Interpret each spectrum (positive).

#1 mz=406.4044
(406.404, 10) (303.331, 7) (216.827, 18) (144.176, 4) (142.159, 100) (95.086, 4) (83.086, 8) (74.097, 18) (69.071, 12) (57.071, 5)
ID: The ion is C27H52NO+. Estimated probability 0.97. Elutes at 12.7 min.
Ranked candidates for C27H51NO [M+H]+: 11% N-nonyloctadeca-9,12-dienamide, CCCCCC=CCC=CCCCCCCCC(=O)NCCCCCCCCC | 89% other
Fragment ions: 406.404 precursor | 144.176 C9H22N+ | 142.159 C9H20N+ | 95.086 C7H11+ | 83.086 C6H11+ | 74.097 C4H12N+ | 69.071 C5H9+ | 57.071 C4H9+

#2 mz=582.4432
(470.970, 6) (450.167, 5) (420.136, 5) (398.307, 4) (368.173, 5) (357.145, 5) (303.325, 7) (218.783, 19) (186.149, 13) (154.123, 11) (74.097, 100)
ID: Candidate ion formulas, none certain: C37H61NO2P+ 0.09. Small ions: 154.123 C9H16NO+, 74.097 C4H12N+. Elutes at 12.7 min.

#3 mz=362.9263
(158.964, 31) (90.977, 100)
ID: Reads as salt cluster ion (C5H5O10Na6+). Estimated probability 0.94. Elutes at 12.7 min.

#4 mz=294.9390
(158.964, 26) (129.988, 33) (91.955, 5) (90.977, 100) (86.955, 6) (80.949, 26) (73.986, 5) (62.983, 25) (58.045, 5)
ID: Likely inorganic or metal-containing ion. Estimated probability 0.80. Elutes at 12.7 min.

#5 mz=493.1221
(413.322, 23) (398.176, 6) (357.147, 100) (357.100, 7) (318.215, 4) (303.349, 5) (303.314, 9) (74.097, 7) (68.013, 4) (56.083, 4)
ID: Candidate ion formulas, none certain: C23H22N2NaO9+ 0.08. Small ions: 74.097 C4H12N+. Elutes at 12.7 min.

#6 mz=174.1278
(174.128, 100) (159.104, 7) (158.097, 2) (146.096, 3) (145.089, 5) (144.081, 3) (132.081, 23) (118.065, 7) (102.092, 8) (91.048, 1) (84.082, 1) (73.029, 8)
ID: [M+H]+ of C12H15N, probably 2,2,4-Trimethyl-1,2-dihydroquinoline, CC1=CC(C)(C)Nc2ccccc21. Likely class: Quinolines and derivatives. Estimated probability 0.76. Elutes at 12.9 min.
Ranked candidates for C12H15N [M+H]+: 76% 2,2,4-Trimethyl-1,2-dihydroquinoline, CC1=CC(C)(C)Nc2ccccc21 | 24% other
Fragment ions: 174.128 precursor | 159.104 C11H13N+• | 158.097 C11H12N+ (loss of CH4) | 145.089 C10H11N+• | 144.081 C10H10N+ (loss of C2H6) | 132.081 C9H10N+ (loss of C3H6) | 118.065 C8H8N+ (loss of C4H8) | 84.082 C5H10N+ (loss of C7H6)

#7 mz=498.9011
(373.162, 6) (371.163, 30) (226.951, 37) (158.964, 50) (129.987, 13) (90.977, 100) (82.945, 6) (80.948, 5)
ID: Reads as salt cluster ion (C7H3O10F6Na6+). Estimated probability 0.96. Elutes at 12.9 min.

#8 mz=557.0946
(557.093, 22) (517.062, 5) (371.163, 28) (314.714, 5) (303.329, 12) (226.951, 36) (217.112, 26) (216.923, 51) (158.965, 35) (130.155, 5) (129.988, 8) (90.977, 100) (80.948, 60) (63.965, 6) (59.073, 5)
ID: Likely inorganic or metal-containing ion. Estimated probability 0.80. Elutes at 13.0 min.

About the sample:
Source given for the study: environmental samples
Mass spectrometer: Q Exactive HF
Preparation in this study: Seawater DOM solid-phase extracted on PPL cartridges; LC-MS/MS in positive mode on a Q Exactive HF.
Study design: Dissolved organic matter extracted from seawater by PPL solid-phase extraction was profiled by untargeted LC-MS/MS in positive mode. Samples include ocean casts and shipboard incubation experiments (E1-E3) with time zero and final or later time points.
Setting: incubation experiment E1
Method: LC-MS/MS positive mode, Q Exactive HF
Extract: PPL solid-phase extraction
Material: seawater dissolved organic matter
Title: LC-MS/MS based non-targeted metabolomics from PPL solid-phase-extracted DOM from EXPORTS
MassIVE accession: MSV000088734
